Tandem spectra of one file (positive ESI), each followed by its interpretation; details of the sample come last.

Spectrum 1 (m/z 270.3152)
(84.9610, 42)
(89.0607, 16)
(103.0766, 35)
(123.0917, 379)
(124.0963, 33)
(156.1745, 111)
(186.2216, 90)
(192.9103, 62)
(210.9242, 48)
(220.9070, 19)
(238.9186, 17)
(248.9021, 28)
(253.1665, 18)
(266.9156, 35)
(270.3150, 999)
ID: Tentative composition C18H40N+. This scan alone may not settle the call. Retention time: 61 s.

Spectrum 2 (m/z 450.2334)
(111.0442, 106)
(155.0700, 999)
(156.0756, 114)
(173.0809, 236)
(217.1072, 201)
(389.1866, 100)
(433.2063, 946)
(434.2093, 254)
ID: [M+NH4]+ of C20H32O10, probably 1,4,7,14,17,20-hexaoxacyclohexacosane-8,13,21,26-tetrone, O=C1CCCCC(=O)OCCOCCOC(=O)CCCCC(=O)OCCOCCO1. Class: Carboxylic acids and derivatives. Retention time: 71 s.
Possible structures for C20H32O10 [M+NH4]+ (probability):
  74% 1,4,7,14,17,20-hexaoxacyclohexacosane-8,13,21,26-tetrone, O=C1CCCCC(=O)OCCOCCOC(=O)CCCCC(=O)OCCOCCO1
  26% other
Peaks:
  433.2063 = C20H33O10+ loss of NH3
  217.1072 = C10H17O5+
  173.0809 = C8H13O4+
  111.0442 = C6H7O2+

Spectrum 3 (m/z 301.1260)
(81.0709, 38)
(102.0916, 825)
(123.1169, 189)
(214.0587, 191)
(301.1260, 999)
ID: Likely formula C13H18N4O3 ([M+Na]+, ion C13H18N4NaO3+). This ion alone may not settle the call. Retention time: 53 s.
Peaks:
  301.1260 = C13H18N4NaO3+ (precursor)
  214.0587 = C9H9N3NaO2+ loss of C4H9NO
  123.1169 = C9H15+
  102.0916 = C5H12NO+
  81.0709 = C6H9+

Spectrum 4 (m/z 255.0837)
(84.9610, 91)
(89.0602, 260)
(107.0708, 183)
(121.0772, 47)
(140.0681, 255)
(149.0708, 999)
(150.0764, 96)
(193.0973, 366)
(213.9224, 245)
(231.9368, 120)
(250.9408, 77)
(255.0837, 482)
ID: Tentative composition C10H16NaO6+. This ion alone may not settle the call. Some main peaks are unassigned, so the spectrum may be mixed. Retention time: 74 s.

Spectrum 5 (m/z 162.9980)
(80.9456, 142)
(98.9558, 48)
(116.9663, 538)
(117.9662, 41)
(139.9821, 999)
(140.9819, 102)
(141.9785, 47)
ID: Likely inorganic or metal-containing ion. Retention time: 55 s.

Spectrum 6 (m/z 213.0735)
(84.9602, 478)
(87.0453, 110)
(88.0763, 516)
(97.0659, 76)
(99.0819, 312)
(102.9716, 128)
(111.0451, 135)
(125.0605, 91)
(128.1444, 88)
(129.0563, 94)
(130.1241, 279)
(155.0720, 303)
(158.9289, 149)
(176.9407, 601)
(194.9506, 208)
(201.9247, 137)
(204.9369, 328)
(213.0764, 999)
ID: By mass alone: 99.0819 C6H11O+, 87.0453 C4H7O2+. No confident formula. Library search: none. Retention time: 70 s.

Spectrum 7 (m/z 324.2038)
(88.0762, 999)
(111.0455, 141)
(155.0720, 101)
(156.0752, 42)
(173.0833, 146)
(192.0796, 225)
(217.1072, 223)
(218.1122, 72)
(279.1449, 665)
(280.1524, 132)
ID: Mass differences fit C2H7N to 279.1449. By mass alone: 111.0455 C6H7O2+, 88.0762 C4H10NO+. No confident formula. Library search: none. Retention time: 63 s.

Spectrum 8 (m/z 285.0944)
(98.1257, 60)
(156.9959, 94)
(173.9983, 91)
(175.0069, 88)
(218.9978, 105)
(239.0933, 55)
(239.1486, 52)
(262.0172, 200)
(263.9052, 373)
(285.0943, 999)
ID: Tentative composition C11H18NaO7+. This ion alone may not settle the call. Retention time: 73 s.

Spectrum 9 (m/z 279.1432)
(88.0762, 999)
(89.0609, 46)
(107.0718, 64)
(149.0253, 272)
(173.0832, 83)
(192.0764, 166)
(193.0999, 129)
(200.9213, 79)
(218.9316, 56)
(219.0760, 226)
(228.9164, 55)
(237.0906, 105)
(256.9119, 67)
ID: Likely formula C13H18N4O3 ([M+H]+, ion C13H19N4O3+). Retention time: 66 s.
Peaks:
  219.0760 = C11H11N2O3+ loss of C2H8N2
  192.0764 = C9H10N3O2+ loss of C4H9NO
  173.0832 = C9H9N4+
  149.0253 = C8H5O3+
  107.0718 = C4H11O3+
  88.0762 = C4H10NO+

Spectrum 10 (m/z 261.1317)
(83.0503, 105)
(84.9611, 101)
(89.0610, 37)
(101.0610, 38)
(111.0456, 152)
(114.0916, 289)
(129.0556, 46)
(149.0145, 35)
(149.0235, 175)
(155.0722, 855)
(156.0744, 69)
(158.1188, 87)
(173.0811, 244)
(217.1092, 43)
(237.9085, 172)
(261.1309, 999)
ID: Likely magnesium adduct ion: MgC12H19N3O2+. Retention time: 61 s.

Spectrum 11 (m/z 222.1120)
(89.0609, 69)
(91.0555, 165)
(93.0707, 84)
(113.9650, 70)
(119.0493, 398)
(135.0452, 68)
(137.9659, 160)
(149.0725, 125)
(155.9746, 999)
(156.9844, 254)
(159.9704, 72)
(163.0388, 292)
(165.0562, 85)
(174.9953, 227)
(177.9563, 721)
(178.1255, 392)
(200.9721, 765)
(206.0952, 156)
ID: Mass differences fit C3H9N to 163.0388. By mass alone: 93.0707 C7H9+, 89.0609 C4H9O2+. No confident formula. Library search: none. Retention time: 64 s.

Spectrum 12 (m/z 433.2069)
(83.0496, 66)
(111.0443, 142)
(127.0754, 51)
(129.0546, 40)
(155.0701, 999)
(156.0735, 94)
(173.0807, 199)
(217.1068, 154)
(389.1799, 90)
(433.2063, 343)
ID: [M+H]+ of C20H32O10; best candidate, uncertain: 1,4,7,14,17,20-hexaoxacyclohexacosane-8,13,21,26-tetrone, O=C1CCCCC(=O)OCCOCCOC(=O)CCCCC(=O)OCCOCCO1. Class: Carboxylic acids and derivatives. Retention time: 65 s.
Possible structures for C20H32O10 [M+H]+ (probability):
  67% 1,4,7,14,17,20-hexaoxacyclohexacosane-8,13,21,26-tetrone, O=C1CCCCC(=O)OCCOCCOC(=O)CCCCC(=O)OCCOCCO1
  33% other
Peaks:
  433.2063 = C20H33O10+ (precursor)
  389.1799 = C18H29O9+ loss of C2H4O
  217.1068 = C10H17O5+
  173.0807 = C8H13O4+
  129.0546 = C6H9O3+
  127.0754 = C7H11O2+
  111.0443 = C6H7O2+
  83.0496 = C5H7O+

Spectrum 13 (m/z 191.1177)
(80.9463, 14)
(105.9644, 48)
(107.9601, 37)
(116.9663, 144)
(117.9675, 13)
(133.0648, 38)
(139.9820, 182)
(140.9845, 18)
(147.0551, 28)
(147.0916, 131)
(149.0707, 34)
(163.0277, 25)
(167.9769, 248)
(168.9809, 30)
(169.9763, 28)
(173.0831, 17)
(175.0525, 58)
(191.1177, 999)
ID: Tentative composition C11H15N2O+. This scan alone may not settle the call. Retention time: 62 s.

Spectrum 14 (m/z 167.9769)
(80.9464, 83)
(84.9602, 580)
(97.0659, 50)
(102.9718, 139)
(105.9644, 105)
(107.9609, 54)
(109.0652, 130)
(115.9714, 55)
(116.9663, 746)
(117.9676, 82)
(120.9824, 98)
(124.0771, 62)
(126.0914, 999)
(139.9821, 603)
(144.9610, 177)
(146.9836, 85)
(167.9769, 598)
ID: Likely inorganic or metal-containing ion. Retention time: 64 s.

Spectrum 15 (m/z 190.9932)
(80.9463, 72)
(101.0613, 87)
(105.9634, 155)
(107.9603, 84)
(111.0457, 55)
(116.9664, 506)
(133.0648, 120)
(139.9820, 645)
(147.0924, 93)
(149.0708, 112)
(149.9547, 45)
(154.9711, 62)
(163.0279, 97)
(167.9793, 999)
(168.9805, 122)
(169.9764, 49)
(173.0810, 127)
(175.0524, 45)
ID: Likely inorganic or metal-containing ion. Retention time: 70 s.

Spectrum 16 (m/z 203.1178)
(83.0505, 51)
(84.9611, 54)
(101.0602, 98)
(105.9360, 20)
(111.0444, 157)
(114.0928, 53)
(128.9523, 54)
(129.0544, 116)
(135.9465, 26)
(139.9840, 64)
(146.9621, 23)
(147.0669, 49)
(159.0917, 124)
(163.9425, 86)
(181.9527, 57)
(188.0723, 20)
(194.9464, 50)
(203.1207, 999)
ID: By mass alone: 114.0928 C6H12NO+, 83.0505 C5H7O+. No confident formula. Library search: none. Retention time: 63 s.

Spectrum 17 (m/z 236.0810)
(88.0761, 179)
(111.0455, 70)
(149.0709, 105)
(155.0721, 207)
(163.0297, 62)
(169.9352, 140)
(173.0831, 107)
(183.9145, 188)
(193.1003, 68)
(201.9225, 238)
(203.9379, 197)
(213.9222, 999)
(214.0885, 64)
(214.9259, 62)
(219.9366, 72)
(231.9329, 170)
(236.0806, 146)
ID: By mass alone: 111.0455 C6H7O2+, 88.0761 C4H10NO+. No confident formula. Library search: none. Retention time: 71 s.

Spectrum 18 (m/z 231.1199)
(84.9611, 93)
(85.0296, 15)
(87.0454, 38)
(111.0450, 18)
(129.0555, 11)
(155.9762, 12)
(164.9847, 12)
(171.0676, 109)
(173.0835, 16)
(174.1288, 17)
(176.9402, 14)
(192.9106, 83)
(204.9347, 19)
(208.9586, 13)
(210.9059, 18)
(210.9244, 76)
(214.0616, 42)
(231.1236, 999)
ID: By mass alone: 87.0454 C4H7O2+. No confident formula. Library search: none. Retention time: 66 s.

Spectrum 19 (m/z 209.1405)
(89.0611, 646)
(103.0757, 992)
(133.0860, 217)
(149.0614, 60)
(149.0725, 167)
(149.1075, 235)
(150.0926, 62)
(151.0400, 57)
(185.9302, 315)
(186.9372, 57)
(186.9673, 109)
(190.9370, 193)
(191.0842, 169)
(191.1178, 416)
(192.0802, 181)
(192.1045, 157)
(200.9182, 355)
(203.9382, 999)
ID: The ion is C9H21O5+. Some main peaks are unassigned, so the spectrum may be mixed. Retention time: 72 s.

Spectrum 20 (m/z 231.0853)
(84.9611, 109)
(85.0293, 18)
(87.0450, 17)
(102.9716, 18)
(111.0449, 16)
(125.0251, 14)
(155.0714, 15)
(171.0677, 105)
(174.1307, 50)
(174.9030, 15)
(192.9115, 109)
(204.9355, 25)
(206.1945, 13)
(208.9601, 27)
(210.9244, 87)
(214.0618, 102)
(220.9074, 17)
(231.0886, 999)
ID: By mass alone: 87.0450 C4H7O2+, 85.0293 C4H5O2+. No confident formula. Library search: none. Retention time: 63 s.

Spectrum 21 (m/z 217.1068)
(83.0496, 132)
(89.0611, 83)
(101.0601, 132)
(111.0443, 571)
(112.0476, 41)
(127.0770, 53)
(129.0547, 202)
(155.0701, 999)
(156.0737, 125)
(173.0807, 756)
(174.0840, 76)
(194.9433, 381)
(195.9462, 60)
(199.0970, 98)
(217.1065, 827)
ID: Tentative composition C10H17O5+. Retention time: 63 s.
Peaks:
  217.1065 = C10H17O5+ (precursor)
  199.0970 = C10H15O4+ loss of H2O
  173.0807 = C8H13O4+ loss of C2H4O
  129.0547 = C6H9O3+ loss of C4H8O2
  127.0770 = C7H11O2+ loss of C3H6O3
  111.0443 = C6H7O2+
  101.0601 = C5H9O2+
  89.0611 = C4H9O2+
  83.0496 = C5H7O+

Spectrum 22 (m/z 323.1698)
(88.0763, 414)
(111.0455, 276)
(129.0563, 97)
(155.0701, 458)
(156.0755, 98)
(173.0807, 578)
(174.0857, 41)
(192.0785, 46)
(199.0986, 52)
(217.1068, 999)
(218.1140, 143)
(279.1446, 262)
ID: Tentative composition C14H27O8+. Retention time: 72 s.
Peaks:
  279.1446 = C12H23O7+ loss of C2H4O
  217.1068 = C10H17O5+
  173.0807 = C8H13O4+
  129.0563 = C6H9O3+
  111.0455 = C6H7O2+

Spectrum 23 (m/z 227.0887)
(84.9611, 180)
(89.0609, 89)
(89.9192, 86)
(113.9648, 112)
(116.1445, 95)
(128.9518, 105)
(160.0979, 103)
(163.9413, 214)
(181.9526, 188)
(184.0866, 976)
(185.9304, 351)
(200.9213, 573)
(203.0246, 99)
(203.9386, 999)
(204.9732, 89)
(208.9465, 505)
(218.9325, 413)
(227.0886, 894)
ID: Likely inorganic or metal-containing ion. This scan alone may not settle the call. Retention time: 61 s.

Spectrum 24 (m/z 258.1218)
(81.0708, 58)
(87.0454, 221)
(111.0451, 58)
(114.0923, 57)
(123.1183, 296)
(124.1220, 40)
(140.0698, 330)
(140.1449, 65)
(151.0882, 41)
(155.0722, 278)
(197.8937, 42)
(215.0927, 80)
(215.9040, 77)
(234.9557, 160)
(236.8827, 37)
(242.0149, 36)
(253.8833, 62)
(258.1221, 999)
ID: Likely formula C12H17N3O2 ([M+Na]+, ion C12H17N3NaO2+). This ion alone may not settle the call. Retention time: 56 s.
Peaks:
  258.1221 = C12H17N3NaO2+ (precursor)
  151.0882 = C8H11N2O+
  123.1183 = C9H15+
  114.0923 = C6H12NO+
  111.0451 = C6H7O2+
  87.0454 = C4H7O2+
  81.0708 = C6H9+

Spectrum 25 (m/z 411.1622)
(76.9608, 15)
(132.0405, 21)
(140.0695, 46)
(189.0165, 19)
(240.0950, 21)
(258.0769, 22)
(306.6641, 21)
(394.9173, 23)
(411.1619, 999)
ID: The ion is C18H28NaO9+. This ion alone may not settle the call. Retention time: 68 s.

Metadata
Source: Homo sapiens
Acquired on: Q Exactive
Study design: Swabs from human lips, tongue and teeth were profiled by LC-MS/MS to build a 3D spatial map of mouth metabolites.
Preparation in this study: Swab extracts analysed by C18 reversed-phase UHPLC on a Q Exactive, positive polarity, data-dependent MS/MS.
Material: mouth swab
Method: C18 RP-UHPLC, Q Exactive, positive mode
Project: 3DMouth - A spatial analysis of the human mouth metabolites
